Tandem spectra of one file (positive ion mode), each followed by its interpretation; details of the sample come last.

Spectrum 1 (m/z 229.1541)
70.065 (I=100) [C4H8N+ (loss of C7H13NO3)]
229.155 (I=17) [C11H21N2O3+ precursor]
Best ion formula, uncertain: C11H21N2O3+. Likely class: Carboxylic acids and derivatives. Estimated probability 0.66. Eluted at 200 s.
Candidates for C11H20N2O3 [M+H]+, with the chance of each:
Pro-ile, CCC(C)C(NC(=O)C1CCCN1)C(=O)O: 24%
something else: 76%

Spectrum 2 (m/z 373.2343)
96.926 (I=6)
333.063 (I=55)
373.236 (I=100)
Best ion formula, uncertain: C21H34NaO4+. A better scan would help confirm this. Eluted at 220 s.

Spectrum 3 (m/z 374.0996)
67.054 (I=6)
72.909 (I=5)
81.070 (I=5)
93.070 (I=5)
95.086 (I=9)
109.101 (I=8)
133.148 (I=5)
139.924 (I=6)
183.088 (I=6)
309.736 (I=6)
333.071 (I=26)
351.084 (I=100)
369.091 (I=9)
Small ions: 109.101 C8H13+, 95.086 C7H11+, 93.070 C7H9+, 81.070 C6H9+, 67.054 C5H7+. Eluted at 239 s.

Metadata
Source: Rattus norvegicus
Acquired on: Q Exactive
Sample: material: cecum; method: C18 reverse phase, positive mode, Q Exactive; extract: 50% MeOH; setting: site NY
Data set: CMI - SEED - Cecum Metabolomics
